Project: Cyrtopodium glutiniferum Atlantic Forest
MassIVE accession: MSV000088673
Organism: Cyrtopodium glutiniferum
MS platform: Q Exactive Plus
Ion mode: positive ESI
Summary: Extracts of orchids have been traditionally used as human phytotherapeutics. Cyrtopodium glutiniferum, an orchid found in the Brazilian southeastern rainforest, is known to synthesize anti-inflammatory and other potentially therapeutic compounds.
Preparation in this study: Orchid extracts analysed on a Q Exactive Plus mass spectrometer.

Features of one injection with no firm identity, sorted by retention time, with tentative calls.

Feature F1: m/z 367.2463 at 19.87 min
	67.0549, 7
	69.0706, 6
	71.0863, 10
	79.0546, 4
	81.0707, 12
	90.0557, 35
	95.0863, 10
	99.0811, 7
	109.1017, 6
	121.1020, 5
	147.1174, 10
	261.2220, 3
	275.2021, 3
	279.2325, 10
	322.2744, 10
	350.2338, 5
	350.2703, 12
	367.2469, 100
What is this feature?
Best ion formula, uncertain: C19H36NaO5+. The call may need more than this one scan.
Peaks: 67.0549 C5H7+; 69.0706 C5H9+; 71.0863 C5H11+; 79.0546 C6H7+; 81.0707 C6H9+; 95.0863 C7H11+; 99.0811 C6H11O+; 109.1017 C8H13+; 121.1020 C9H13+; 147.1174 C11H15+; 261.2220 C18H29O+; 275.2021 C18H27O2+ (CH9NaO3 lost); 279.2325 C18H31O2+ (CH5NaO3 lost); 367.2469 C19H36NaO5+ precursor
Structure candidates for C19H36O5 [M+Na]+, most likely first: bempedoic acid, CC(C)(CCCCCC(O)CCCCCC(C)(C)C(=O)O)C(=O)O 0.19; other 0.81

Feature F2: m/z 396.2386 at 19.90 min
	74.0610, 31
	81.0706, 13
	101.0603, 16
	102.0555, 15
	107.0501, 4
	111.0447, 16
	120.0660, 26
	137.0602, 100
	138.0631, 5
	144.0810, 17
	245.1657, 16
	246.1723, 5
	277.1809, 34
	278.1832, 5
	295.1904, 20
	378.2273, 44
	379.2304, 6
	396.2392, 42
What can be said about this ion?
Ion C21H34NO6+, likely [M+H]+ of C21H33NO6; structure open. Class: Carboxylic acids and derivatives.
Peaks: 74.0610 C3H8NO+; 81.0706 C6H9+; 101.0603 C5H9O2+; 102.0555 C4H8NO2+; 107.0501 C7H7O+; 111.0447 C6H7O2+; 120.0660 C4H10NO3+; 137.0602 C8H9O2+; 144.0810 C10H10N+; 246.1723 C12H24NO4+; 277.1809 C17H25O3+; 396.2392 C21H34NO6+ precursor

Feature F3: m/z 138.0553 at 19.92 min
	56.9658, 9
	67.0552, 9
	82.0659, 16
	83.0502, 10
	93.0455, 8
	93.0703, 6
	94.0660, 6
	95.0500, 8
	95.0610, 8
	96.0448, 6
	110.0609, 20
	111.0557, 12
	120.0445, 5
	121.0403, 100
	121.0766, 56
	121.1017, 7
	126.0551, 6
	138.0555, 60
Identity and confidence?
Best ion formula, uncertain: C7H8NO2+. Much of the strong signal is not assigned to this ion.

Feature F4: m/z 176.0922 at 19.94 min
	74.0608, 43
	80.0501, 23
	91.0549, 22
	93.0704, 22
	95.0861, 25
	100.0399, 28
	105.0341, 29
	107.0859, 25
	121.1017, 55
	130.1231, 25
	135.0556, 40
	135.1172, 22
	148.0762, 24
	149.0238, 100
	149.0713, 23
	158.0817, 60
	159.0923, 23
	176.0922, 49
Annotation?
Ion C7H14NO4+, likely [M+H]+ of C7H13NO4; structure open.

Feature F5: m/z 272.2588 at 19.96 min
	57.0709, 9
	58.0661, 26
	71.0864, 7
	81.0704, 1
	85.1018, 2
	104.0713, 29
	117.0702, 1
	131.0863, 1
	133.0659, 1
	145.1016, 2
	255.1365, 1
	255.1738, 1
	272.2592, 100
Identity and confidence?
Ion C16H34NO2+, likely [M+H]+ of C16H33NO2; structure open. Class: Carboxylic acids and derivatives.
Peaks: 57.0709 C4H9+; 58.0661 C3H8N+; 71.0864 C5H11+; 81.0704 C6H9+; 85.1018 C6H13+; 104.0713 C4H10NO2+; 272.2592 C16H34NO2+ precursor
Structure candidates for C16H33NO2 [M+H]+, most likely first: 2-(Dodecyldimethylammonio)acetate, CCCCCCCCCCCC[N+](C)(C)CC(=O)[O-] 0.60; other 0.40

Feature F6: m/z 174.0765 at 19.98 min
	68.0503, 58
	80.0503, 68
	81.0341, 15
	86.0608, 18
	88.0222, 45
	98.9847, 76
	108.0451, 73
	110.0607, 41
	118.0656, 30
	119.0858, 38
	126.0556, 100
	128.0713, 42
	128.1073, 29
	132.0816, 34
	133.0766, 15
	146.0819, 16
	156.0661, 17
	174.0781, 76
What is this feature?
Best ion formula, uncertain: C7H12NO4+.
Peaks: 68.0503 C4H6N+; 80.0503 C5H6N+ (C2H6O4 lost); 81.0341 C5H5O+ (C2H7NO3 lost); 86.0608 C4H8NO+ (C3H4O3 lost); 108.0451 C6H6NO+ (CH6O3 lost); 110.0607 C6H8NO+ (CH2O2 + H2O lost); 126.0556 C6H8NO2+ (CH4O2 lost); 128.0713 C6H10NO2+ (CH2O2 lost); 146.0819 C6H12NO3+ (CO lost); 156.0661 C7H10NO3+ (H2O lost); 174.0781 C7H12NO4+ precursor

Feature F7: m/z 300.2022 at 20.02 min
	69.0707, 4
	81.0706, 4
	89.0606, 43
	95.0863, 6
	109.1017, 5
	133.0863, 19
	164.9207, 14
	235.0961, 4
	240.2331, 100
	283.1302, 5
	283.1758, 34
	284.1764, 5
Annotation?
The ion is C12H30NO7+. Much of the strong signal is not assigned to this ion.

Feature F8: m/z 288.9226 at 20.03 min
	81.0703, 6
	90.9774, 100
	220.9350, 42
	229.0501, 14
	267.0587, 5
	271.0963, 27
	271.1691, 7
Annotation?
Reads as inorganic or metal-containing ion. This scan alone may not settle the call.

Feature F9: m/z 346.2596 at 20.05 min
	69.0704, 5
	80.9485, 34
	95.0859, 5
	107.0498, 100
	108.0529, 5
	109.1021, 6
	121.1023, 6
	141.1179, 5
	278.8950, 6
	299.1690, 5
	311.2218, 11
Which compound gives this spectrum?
Best ion formula, uncertain: C18H36NO5+. Another ion of the same compound would help confirm this.
Peaks: 69.0704 C5H9+; 95.0859 C7H11+; 107.0498 C7H7O+; 109.1021 C8H13+; 121.1023 C9H13+

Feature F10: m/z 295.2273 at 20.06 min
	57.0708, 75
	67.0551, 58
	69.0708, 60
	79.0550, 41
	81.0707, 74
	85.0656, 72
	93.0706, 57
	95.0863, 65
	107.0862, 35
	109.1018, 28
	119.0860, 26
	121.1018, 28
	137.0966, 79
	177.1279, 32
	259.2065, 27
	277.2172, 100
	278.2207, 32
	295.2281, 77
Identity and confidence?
Ion C18H31O3+, likely [M+H]+ of C18H30O3; structure open.
Peaks: 57.0708 C4H9+; 67.0551 C5H7+; 69.0708 C5H9+; 79.0550 C6H7+; 81.0707 C6H9+; 85.0656 C5H9O+; 93.0706 C7H9+; 95.0863 C7H11+; 107.0862 C8H11+; 109.1018 C8H13+; 119.0860 C9H11+; 121.1018 C9H13+; 137.0966 C9H13O+; 177.1279 C12H17O+; 259.2065 C18H27O+ (2 H2O lost); 277.2172 C18H29O2+ (H2O lost); 295.2281 C18H31O3+ precursor

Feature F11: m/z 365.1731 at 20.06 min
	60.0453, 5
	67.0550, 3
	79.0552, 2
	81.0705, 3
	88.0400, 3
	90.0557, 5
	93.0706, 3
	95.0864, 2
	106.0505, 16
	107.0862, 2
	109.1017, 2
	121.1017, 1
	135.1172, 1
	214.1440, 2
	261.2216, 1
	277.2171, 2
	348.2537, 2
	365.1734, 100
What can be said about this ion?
Best ion formula, uncertain: C18H30KO5+. Another ion of the same compound would help confirm this.

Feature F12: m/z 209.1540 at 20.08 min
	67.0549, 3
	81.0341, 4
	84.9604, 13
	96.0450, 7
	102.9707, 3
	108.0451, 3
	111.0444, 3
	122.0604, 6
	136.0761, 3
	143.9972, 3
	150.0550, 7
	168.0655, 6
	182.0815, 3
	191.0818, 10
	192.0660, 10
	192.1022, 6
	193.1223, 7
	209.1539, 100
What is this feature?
Best ion formula, uncertain: C13H21O2+.

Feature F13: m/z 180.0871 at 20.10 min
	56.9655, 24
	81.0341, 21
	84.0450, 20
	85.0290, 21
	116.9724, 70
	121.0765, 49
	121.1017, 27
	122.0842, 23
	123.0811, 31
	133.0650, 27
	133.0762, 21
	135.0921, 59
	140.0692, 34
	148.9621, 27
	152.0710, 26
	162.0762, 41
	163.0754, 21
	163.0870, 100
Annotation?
Ion C6H14NO5+, likely [M+H]+ of C6H13NO5; structure open. Much of the strong signal is not assigned to this ion.

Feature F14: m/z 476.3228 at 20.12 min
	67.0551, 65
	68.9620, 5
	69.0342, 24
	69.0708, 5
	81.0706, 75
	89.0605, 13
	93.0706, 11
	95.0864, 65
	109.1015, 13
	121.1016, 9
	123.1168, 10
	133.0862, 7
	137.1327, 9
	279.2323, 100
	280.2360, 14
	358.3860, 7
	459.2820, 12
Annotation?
Best ion formula, uncertain: C24H46NO8+.
Peaks: 67.0551 C5H7+; 69.0342 C4H5O+; 69.0708 C5H9+; 81.0706 C6H9+; 89.0605 C4H9O2+; 93.0706 C7H9+; 95.0864 C7H11+; 109.1015 C8H13+; 121.1016 C9H13+; 123.1168 C9H15+; 133.0862 C6H13O3+; 137.1327 C10H17+

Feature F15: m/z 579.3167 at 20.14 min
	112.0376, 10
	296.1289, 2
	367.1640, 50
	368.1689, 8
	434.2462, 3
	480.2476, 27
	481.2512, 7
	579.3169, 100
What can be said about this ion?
Best ion formula, uncertain: C30H44N4NaO6+.
Peaks: 112.0376 C3H7NNaO2+; 434.2462 C26H32N3O3+; 579.3169 C30H44N4NaO6+ precursor
Structure candidates for C30H44N4O6 [M+Na]+, most likely first: Turnagainolide B, CCC(C)C1NC(=O)C(C)NC(=O)C(C(C)C)NC(=O)CC(C=Cc2ccccc2)OC(=O)C(C(C)C)NC1=O 0.30; other 0.70

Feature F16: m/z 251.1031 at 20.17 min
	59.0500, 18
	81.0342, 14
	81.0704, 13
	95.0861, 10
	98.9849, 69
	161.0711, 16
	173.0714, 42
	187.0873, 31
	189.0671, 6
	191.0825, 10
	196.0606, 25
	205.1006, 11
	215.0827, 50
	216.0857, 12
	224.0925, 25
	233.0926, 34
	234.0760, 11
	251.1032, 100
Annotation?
Best ion formula, uncertain: C12H15N2O4+.
Peaks: 59.0500 C3H7O+; 81.0342 C5H5O+; 81.0704 C6H9+; 95.0861 C7H11+; 161.0711 C9H9N2O+ (C3H6O3 lost); 173.0714 C10H9N2O+ (C2H6O3 lost); 187.0873 C11H11N2O+ (CH2O2 + H2O lost); 189.0671 C10H9N2O2+ (C2H6O2 lost); 191.0825 C10H11N2O2+ (C2H4O2 lost); 196.0606 C9H10NO4+ (C3H5N lost); 215.0827 C12H11N2O2+ (2 H2O lost); 224.0925 C11H14NO4+ (HCN lost); 233.0926 C12H13N2O3+ (H2O lost); 251.1032 C12H15N2O4+ precursor
Structure candidates for C12H14N2O4 [M+H]+, most likely first: 2-(furan-2-yl)-5-(2S,3S,4-trihydroxybutyl)pyrazine, OCC(O)C(O)Cc1cnc(-c2ccco2)cn1 0.10; 2-(furan-2-yl)-6-(2S,3S,4-trihydroxybutyl)pyrazine, OCC(O)C(O)Cc1cncc(-c2ccco2)n1 0.10; other 0.80

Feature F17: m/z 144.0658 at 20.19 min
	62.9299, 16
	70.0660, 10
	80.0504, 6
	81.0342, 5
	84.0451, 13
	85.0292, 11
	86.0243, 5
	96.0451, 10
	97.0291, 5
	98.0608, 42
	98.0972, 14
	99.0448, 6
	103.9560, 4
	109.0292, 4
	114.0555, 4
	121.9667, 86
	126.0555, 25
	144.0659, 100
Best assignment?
The ion is C6H10NO3+.

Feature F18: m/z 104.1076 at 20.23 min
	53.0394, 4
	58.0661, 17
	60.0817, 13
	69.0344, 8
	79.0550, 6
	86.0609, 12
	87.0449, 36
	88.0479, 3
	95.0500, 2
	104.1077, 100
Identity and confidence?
The ion is C5H14NO+.

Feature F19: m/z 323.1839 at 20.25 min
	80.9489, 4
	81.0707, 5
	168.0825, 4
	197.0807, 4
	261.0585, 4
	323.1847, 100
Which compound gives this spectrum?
Best ion formula, uncertain: C16H28NaO5+. Another ion of the same compound would help confirm this.

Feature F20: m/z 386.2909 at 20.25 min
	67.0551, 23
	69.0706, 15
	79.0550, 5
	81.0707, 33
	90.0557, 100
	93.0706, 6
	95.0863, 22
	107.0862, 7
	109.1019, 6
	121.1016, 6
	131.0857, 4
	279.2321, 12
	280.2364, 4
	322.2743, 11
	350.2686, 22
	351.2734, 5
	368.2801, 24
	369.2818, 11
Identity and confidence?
A weak lead: FA 18:1;O2 amide of alanine, C21H39NO5, [M+H]+.
Peaks: 67.0551 C5H7+; 69.0706 C5H9+; 79.0550 C6H7+; 81.0707 C6H9+; 90.0557 C3H8NO2+; 93.0706 C7H9+; 95.0863 C7H11+; 107.0862 C8H11+; 109.1019 C8H13+; 121.1016 C9H13+; 131.0857 C10H11+

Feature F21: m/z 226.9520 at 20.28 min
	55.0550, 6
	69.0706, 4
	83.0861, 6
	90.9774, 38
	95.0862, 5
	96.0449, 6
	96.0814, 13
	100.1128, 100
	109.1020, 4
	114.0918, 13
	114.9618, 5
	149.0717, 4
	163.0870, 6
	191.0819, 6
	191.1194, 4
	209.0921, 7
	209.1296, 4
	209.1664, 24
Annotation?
No confident match or formula.

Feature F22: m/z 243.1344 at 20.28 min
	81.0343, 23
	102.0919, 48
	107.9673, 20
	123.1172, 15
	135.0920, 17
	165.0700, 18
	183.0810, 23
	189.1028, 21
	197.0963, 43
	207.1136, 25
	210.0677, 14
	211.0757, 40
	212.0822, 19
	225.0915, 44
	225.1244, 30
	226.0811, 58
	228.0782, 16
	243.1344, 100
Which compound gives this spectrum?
Best ion formula, uncertain: C11H19N2O4+.

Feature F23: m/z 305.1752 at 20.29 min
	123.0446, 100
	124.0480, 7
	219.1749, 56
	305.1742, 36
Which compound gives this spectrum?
Precursor loses C3H2O3 to 219.1749. Fragments with one fitting formula: 123.0446 C7H7O2+.

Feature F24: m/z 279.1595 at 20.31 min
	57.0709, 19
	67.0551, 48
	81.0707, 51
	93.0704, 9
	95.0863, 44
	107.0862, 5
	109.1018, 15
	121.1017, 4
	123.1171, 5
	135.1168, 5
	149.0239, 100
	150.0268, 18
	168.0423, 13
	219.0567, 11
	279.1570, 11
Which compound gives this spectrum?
Ion C16H23O4+, likely [M+H]+ of C16H22O4; structure open. Class: Benzene and substituted derivatives.
Peaks: 57.0709 C4H9+; 67.0551 C5H7+; 81.0707 C6H9+; 93.0704 C7H9+; 95.0863 C7H11+; 107.0862 C8H11+; 109.1018 C8H13+; 121.1017 C9H13+; 123.1171 C9H15+; 135.1168 C10H15+; 149.0239 C8H5O3+; 168.0423 C8H8O4+•
Structure candidates for C16H22O4 [M+H]+, most likely first: Dibutyl phthalate, CCCCOC(=O)c1ccccc1C(=O)OCCCC 0.30; Diisobutyl phthalate, CC(C)COC(=O)c1ccccc1C(=O)OCC(C)C 0.08; other 0.62

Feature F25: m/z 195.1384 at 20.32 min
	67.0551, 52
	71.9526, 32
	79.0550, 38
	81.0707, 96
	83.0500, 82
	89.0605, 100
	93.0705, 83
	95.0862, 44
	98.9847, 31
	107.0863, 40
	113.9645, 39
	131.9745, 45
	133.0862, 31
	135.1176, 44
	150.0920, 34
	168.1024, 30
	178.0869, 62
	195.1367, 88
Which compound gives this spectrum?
Precursor loses C2H4O2 to 135.1176. Fragments with one fitting formula: 150.0920 C9H12NO+, 135.1176 C10H15+, 107.0863 C8H11+, 95.0862 C7H11+, 93.0705 C7H9+, 89.0605 C4H9O2+, 83.0500 C5H7O+, 81.0707 C6H9+, 79.0550 C6H7+.
